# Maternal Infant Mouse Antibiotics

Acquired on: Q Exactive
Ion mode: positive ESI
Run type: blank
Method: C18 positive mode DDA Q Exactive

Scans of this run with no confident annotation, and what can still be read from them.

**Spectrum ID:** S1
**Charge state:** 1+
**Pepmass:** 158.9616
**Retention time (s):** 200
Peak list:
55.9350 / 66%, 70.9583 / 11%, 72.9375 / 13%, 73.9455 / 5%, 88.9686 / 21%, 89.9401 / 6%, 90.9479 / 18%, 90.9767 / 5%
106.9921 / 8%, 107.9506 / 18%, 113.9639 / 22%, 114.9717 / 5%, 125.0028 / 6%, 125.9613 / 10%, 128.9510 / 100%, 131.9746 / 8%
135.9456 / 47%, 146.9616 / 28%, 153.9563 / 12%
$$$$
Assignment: Likely inorganic or metal-containing ion.

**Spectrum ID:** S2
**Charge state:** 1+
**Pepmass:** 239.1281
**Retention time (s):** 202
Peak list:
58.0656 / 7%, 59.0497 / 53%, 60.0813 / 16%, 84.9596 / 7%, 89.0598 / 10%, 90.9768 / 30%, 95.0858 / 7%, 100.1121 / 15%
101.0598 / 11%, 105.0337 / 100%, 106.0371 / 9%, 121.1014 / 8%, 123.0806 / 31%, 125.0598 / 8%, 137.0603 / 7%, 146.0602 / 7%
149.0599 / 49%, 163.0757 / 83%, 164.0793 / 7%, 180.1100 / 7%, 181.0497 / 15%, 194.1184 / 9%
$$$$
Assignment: Ion formula probably C13H19O4+.
Annotated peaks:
181.0497 C9H9O4+ loss of C4H10
163.0757 C10H11O2+ loss of C3H8O2
149.0599 C9H9O2+ loss of C4H10O2
137.0603 C8H9O2+
125.0598 C7H9O2+
123.0806 C8H11O+
121.1014 C9H13+
105.0337 C7H5O+
101.0598 C5H9O2+
95.0858 C7H11+
89.0598 C4H9O2+
59.0497 C3H7O+

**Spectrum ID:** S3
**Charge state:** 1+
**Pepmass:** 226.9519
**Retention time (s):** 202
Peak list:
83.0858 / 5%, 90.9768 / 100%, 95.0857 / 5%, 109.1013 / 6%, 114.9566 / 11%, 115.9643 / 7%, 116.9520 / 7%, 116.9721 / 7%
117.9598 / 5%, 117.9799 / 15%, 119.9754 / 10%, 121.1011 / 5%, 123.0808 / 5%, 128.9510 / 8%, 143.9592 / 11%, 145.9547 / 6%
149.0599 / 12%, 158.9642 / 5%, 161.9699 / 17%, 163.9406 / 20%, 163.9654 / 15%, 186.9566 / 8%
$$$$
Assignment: Likely inorganic or metal-containing ion.

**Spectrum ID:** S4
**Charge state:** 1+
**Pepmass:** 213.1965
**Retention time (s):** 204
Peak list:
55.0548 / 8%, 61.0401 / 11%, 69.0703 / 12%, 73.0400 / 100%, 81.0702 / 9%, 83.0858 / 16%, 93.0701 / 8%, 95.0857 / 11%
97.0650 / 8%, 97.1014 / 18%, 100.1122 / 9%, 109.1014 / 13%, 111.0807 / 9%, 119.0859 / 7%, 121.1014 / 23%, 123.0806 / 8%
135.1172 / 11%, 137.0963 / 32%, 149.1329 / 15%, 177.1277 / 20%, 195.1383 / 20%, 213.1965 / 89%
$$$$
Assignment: Likely formula C12H24N2O ([M+H]+, ion C12H25N2O+).
Annotated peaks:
213.1965 precursor
149.1329 C11H17+ loss of CH8N2O
135.1172 C10H15+ loss of C2H10N2O
121.1014 C9H13+ loss of C3H12N2O
111.0807 C7H11O+
109.1014 C8H13+
100.1122 C6H14N+
97.1014 C7H13+
97.0650 C6H9O+
95.0857 C7H11+
93.0701 C7H9+
83.0858 C6H11+
81.0702 C6H9+
73.0400 C2H5N2O+
69.0703 C5H9+
55.0548 C4H7+

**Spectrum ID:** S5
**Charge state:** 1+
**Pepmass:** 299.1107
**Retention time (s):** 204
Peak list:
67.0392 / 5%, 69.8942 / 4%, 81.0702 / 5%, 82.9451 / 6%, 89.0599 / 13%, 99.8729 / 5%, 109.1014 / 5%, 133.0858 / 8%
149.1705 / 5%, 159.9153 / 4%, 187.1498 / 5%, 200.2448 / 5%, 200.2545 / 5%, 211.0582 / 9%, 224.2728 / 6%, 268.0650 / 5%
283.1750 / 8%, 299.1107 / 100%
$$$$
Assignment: Ion formula probably C12H20NaO7+. This scan alone may not settle the call.

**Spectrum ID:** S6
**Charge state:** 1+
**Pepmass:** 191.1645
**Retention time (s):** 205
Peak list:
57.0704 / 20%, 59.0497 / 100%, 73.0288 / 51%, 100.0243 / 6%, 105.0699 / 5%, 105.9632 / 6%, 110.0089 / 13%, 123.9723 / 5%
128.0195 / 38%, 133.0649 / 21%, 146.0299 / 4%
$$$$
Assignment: Likely formula C10H22O3 ([M+H]+, ion C10H23O3+).
Candidates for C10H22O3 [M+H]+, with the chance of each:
1-(1-butoxypropan-2-yloxy)propan-2-ol, CCCCOCC(C)OCC(C)O (0.27)
2-(2-butoxypropoxy)propan-1-ol, CCCCOC(C)COC(C)CO (0.05)
3-(3-butoxypropoxy)propan-1-ol, CCCCOCCCOCCCO (in silico) (0.03)
1-(2-butoxypropoxy)propan-2-ol, CCCCOC(C)COCC(C)O (0.03)
none of these (0.62)
Annotated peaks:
73.0288 C3H5O2+
59.0497 C3H7O+
57.0704 C4H9+

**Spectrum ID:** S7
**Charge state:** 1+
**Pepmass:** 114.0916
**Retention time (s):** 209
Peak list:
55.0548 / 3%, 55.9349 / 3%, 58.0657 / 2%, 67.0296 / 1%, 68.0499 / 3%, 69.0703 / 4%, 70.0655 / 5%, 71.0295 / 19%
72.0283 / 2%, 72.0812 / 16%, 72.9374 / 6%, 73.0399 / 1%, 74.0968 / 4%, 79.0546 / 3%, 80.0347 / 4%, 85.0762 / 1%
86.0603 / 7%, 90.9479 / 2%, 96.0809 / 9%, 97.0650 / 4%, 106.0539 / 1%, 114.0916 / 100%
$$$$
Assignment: Likely formula C6H11NO ([M+H]+, ion C6H12NO+).
Candidates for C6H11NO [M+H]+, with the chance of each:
3-iminohexan-2-one, CCCC(=N)C(C)=O (0.08)
2-Acetylpyrrolidine, CC(=O)C1CCCN1 (0.05)
5-iminohexan-2-one, CC(=N)CCC(C)=O (0.03)
none of these (0.84)
Annotated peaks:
114.0916 precursor
97.0650 C6H9O+ loss of NH3
96.0809 C6H10N+ loss of H2O
86.0603 C4H8NO+ loss of C2H4
79.0546 C6H7+ loss of H2O + NH3
72.0812 C4H10N+ loss of C2H2O
70.0655 C4H8N+ loss of C2H4O
69.0703 C5H9+ loss of CH3NO
68.0499 C4H6N+ loss of C2H6O
58.0657 C3H8N+ loss of C3H4O
55.0548 C4H7+ loss of C2H5NO

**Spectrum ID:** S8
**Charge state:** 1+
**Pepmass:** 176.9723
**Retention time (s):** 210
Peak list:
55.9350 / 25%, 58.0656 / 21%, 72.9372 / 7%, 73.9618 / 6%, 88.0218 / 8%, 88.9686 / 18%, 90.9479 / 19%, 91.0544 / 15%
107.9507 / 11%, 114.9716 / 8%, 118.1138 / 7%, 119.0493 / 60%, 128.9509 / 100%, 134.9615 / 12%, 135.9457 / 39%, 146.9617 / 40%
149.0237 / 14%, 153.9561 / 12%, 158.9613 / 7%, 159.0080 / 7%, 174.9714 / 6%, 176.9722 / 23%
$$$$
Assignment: Likely inorganic or metal-containing ion.

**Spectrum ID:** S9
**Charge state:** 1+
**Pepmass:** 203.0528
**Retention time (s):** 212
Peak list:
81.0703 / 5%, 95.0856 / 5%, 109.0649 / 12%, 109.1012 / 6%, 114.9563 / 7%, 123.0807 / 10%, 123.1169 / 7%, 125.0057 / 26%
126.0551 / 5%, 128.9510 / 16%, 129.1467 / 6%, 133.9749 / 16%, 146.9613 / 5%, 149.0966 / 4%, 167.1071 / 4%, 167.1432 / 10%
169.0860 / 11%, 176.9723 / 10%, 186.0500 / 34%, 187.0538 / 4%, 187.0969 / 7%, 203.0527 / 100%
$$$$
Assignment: Likely Diphenylsulfoxide, [O-][S+](c1ccccc1)c1ccccc1 (C12H10OS, [M+H]+).

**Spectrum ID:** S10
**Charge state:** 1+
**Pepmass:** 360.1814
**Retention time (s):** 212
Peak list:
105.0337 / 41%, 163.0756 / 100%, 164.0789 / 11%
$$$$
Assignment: [M+NH4]+ of C20H22O5; best candidate, uncertain: Di(propylene glycol) dibenzoate, CC(COCC(C)OC(=O)c1ccccc1)OC(=O)c1ccccc1. Class: Benzene and substituted derivatives.
Candidates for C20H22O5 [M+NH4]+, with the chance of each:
Di(propylene glycol) dibenzoate, CC(COCC(C)OC(=O)c1ccccc1)OC(=O)c1ccccc1 (0.63)
2-(2-benzoyloxypropoxy)propyl benzoate, CC(COC(=O)c1ccccc1)OCC(C)OC(=O)c1ccccc1 (0.14)
2-(1-benzoyloxypropan-2-yloxy)propyl benzoate, CC(COC(=O)c1ccccc1)OC(C)COC(=O)c1ccccc1 (0.06)
3-(3-benzoyloxypropoxy)propyl benzoate, O=C(OCCCOCCCOC(=O)c1ccccc1)c1ccccc1 (0.04)
none of these (0.13)
Annotated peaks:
163.0756 C10H11O2+
105.0337 C7H5O+

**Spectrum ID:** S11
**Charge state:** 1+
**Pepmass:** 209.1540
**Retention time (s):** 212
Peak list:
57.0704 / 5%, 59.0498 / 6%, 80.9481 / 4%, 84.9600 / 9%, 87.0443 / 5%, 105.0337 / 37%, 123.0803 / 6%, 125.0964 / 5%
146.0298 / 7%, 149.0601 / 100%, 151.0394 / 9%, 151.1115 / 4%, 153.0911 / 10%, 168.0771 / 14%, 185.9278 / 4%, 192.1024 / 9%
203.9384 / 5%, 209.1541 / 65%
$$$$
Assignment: Ion formula C13H21O2+; adduct and structure open. This scan alone may not settle the call. Much of the strong signal is not assigned to this ion.

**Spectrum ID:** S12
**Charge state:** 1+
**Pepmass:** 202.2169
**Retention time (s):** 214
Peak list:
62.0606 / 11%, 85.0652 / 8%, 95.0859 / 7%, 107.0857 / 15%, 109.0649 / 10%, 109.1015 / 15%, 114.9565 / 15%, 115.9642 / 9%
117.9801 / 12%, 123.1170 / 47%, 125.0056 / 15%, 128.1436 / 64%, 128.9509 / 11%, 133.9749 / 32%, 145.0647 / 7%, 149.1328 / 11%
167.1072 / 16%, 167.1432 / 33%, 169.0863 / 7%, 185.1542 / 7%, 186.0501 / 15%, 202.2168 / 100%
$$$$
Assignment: Likely formula C12H27NO ([M+H]+, ion C12H28NO+).

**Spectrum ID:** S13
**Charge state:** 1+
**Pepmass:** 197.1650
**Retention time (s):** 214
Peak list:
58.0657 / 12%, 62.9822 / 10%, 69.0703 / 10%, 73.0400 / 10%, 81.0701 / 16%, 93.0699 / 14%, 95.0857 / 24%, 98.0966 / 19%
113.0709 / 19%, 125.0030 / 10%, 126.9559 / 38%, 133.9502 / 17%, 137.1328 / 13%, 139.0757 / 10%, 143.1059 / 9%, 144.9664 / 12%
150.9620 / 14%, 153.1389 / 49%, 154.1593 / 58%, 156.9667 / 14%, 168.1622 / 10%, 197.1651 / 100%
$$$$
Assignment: Ion formula probably C11H21N2O+.
Annotated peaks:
197.1651 precursor
154.1593 C10H20N+ loss of HNCO
153.1389 C9H17N2+ loss of C2H4O
137.1328 C10H17+ loss of CH4N2O
113.0709 C5H9N2O+ loss of C6H12
98.0966 C6H12N+ loss of C5H9NO
95.0857 C7H11+
93.0699 C7H9+
81.0701 C6H9+
73.0400 C2H5N2O+
69.0703 C5H9+
58.0657 C3H8N+

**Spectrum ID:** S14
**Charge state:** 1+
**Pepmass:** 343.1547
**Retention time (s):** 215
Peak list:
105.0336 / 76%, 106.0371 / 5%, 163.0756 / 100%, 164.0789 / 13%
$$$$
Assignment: [M+H]+ of C20H22O5; best candidate, uncertain: Di(propylene glycol) dibenzoate, CC(COCC(C)OC(=O)c1ccccc1)OC(=O)c1ccccc1.
Candidates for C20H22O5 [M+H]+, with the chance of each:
Di(propylene glycol) dibenzoate, CC(COCC(C)OC(=O)c1ccccc1)OC(=O)c1ccccc1 (0.61)
2-(2-benzoyloxypropoxy)propyl benzoate, CC(COC(=O)c1ccccc1)OCC(C)OC(=O)c1ccccc1 (0.11)
3-(3-benzoyloxypropoxy)propyl benzoate, O=C(OCCCOCCCOC(=O)c1ccccc1)c1ccccc1 (0.10)
2-(1-benzoyloxypropan-2-yloxy)propyl benzoate, CC(COC(=O)c1ccccc1)OC(C)COC(=O)c1ccccc1 (0.09)
none of these (0.09)
Annotated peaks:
163.0756 C10H11O2+
105.0336 C7H5O+

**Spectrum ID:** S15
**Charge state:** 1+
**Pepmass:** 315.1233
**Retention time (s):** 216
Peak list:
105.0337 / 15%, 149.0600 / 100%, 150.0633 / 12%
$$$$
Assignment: Likely Diethylene glycol dibenzoate, O=C(OCCOCCOC(=O)c1ccccc1)c1ccccc1 (C18H18O5, [M+H]+).
Candidates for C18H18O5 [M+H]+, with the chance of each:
Diethylene glycol dibenzoate, O=C(OCCOCCOC(=O)c1ccccc1)c1ccccc1 (0.84)
none of these (0.16)
Annotated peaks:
149.0600 C9H9O2+ (piece *CCOC(=O)c1ccccc1)
105.0337 C7H5O+ benzoyl
